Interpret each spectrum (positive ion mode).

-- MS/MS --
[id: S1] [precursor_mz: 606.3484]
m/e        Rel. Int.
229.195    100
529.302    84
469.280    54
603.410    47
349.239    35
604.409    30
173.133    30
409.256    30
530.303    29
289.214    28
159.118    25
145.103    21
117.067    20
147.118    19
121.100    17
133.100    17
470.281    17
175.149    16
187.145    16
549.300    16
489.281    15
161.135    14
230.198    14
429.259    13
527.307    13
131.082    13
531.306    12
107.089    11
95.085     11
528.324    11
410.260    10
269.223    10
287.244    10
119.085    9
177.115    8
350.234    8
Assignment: Tentative composition C29H52NO12+. A better scan would help confirm this. Estimated probability 0.81. tR 6.0 min.

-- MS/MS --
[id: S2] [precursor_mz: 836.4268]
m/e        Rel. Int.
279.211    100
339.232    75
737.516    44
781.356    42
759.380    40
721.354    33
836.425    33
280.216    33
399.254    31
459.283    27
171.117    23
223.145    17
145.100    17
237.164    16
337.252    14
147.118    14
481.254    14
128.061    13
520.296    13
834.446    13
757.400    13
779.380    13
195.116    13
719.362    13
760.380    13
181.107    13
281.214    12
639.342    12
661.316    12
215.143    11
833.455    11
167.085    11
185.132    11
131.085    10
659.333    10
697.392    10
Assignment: Tentative composition C39H66NO18+. A better scan would help confirm this. Estimated probability 0.79. tR 6.1 min.

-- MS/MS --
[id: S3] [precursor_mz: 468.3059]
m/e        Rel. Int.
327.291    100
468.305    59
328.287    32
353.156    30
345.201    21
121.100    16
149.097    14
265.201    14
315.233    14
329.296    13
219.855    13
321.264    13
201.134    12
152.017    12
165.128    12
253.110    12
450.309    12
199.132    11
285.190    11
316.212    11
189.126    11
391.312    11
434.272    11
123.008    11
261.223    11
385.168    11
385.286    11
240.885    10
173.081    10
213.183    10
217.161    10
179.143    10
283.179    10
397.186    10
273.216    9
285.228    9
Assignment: By mass alone: 165.128 C11H17O+, 149.097 C10H13O+. No formula scored well. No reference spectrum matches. tR 6.1 min.

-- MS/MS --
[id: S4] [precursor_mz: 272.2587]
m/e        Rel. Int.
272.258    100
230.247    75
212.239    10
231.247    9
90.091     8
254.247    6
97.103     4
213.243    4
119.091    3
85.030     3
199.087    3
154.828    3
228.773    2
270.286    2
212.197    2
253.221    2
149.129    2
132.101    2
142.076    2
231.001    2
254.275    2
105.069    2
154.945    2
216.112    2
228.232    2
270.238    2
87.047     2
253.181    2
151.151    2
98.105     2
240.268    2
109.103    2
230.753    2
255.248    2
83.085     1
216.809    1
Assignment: Ion formula C16H34NO2+; adduct and structure open. A better scan would help confirm this. tR 6.1 min.

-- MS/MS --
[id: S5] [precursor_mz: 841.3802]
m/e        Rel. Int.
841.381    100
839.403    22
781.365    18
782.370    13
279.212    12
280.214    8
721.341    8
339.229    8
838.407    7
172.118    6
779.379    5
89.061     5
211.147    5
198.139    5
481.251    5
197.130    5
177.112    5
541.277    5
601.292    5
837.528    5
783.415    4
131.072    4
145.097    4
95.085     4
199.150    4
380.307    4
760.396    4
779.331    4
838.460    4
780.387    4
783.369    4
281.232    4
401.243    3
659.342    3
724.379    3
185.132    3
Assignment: By mass alone: 145.097 C6H13N2O2+, 95.085 C7H11+. No formula scored well. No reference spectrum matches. tR 6.1 min.

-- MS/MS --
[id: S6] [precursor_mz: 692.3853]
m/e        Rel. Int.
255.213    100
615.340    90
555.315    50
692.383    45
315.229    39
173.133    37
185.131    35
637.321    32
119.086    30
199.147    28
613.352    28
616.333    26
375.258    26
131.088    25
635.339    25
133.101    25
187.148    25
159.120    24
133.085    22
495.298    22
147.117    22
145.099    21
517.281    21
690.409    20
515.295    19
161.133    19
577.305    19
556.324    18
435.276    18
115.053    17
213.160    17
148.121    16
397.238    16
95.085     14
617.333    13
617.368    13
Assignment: Tentative composition C33H58NO14+. A better scan would help confirm this. tR 6.1 min.

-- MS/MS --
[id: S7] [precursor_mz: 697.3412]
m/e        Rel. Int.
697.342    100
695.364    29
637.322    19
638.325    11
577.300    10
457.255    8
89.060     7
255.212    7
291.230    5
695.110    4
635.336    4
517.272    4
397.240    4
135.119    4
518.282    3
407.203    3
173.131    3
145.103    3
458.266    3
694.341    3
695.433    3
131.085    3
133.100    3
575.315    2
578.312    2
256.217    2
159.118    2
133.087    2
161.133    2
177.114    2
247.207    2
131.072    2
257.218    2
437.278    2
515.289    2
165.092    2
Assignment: Precursor loses C2H4O2 to 637.322. Tentative composition C33H54NaO14+. A better scan would help confirm this. Estimated probability 0.76. tR 6.1 min.

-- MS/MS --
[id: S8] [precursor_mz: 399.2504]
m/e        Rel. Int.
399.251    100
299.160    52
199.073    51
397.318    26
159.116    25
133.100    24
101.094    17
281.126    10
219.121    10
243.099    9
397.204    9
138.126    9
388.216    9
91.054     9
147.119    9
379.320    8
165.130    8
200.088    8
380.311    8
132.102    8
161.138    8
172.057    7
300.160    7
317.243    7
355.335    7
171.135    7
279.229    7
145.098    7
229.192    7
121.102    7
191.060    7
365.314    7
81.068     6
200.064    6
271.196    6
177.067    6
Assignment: Main product ions: 243.099 C8H20O6P+, 199.073 C6H16O5P+, 159.116 C12H15+. Ion formula C18H40O7P+; adduct and structure open. tR 6.2 min.

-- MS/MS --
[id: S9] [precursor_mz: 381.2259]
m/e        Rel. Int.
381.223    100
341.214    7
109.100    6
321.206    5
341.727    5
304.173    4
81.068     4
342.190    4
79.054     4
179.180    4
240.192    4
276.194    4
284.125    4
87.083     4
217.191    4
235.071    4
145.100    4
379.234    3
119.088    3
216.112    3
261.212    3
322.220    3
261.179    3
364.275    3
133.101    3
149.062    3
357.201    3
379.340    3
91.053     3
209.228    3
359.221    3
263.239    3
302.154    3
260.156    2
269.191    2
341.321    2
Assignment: Precursor loses C2H4O2 to 321.206. Tentative composition C19H34NaO6+. A better scan would help confirm this. tR 6.2 min.

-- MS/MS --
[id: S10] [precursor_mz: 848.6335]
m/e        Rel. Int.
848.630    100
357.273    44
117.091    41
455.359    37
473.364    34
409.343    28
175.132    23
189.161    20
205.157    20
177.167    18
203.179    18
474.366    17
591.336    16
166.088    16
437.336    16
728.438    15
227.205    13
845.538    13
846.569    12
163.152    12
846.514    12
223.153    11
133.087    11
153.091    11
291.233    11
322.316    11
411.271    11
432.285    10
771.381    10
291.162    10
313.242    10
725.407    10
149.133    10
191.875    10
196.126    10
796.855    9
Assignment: Tentative composition C42H90NO15+. Another ion of the same compound would help confirm this. tR 6.2 min.

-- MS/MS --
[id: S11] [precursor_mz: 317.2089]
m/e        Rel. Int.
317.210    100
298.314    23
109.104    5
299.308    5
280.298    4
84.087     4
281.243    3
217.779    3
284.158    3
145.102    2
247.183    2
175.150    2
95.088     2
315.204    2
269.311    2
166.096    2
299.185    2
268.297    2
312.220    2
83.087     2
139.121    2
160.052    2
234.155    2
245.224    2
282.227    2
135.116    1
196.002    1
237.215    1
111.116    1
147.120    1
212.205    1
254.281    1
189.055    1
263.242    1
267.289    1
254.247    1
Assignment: Ion formula C18H30NaO3+; adduct and structure open. Another ion of the same compound would help confirm this. tR 6.2 min.

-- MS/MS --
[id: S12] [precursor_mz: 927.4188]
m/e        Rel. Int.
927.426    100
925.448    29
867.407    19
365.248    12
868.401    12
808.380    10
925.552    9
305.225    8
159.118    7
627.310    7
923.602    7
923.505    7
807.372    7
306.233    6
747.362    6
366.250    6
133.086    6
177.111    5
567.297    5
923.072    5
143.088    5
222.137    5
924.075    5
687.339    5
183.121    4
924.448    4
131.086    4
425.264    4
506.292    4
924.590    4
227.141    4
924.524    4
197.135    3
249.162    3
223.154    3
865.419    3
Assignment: By mass alone: 133.086 C6H13O3+, 131.086 C10H11+. Commonly read as 133.086 (polyethylene glycol unit), though other structures fit. No formula scored well. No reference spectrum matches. tR 6.2 min.

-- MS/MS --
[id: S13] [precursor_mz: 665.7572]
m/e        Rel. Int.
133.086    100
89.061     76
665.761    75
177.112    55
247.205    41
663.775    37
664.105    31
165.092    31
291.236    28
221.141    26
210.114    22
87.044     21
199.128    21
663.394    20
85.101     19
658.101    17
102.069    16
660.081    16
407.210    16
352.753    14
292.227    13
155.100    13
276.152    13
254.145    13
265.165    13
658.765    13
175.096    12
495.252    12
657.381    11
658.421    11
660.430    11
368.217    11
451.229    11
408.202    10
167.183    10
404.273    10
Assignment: By mass alone: 133.086 C6H13O3+, 87.044 C4H7O2+, 85.101 C6H13+. Commonly read as 133.086 (polyethylene glycol unit), though other structures fit. No formula scored well. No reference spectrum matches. tR 6.2 min.

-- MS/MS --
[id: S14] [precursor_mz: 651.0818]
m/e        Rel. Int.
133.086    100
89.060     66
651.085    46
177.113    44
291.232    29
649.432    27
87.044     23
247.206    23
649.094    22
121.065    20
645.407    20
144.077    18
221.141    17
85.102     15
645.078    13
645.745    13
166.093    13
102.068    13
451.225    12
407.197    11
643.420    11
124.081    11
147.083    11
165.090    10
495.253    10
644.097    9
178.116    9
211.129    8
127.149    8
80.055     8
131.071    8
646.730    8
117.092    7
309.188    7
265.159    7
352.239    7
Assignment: By mass alone: 133.086 C6H13O3+, 131.071 C6H11O3+, 89.060 C4H9O2+, 87.044 C4H7O2+, 85.102 C6H13+. Commonly read as 133.086 (polyethylene glycol unit), 89.060 (polyethylene glycol unit), though other structures fit. No formula scored well. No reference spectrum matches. tR 6.2 min.

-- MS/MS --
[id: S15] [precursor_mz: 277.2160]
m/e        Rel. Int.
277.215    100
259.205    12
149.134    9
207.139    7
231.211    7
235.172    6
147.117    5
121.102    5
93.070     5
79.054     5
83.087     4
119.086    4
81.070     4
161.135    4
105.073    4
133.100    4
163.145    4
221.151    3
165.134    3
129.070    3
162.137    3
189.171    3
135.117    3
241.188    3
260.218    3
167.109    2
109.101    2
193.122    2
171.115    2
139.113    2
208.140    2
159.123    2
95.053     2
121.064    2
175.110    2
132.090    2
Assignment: Precursor loses H2O to 259.205, CH2O2 to 231.211. Peaks explained: 259.205 C18H27O+, 231.211 C17H27+, 207.139 C13H19O2+, 147.117 C11H15+. Ion formula C18H29O2+; adduct and structure open. tR 6.2 min.

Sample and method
Organism or sample type: Homo sapiens
Mass spectrometer: maXis impact HD
Material: stool (fecal swab)
Method: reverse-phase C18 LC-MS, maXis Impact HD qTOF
Extract: 90% ethanol-water
Data set: American Gut Phase 1 - Metabolomics
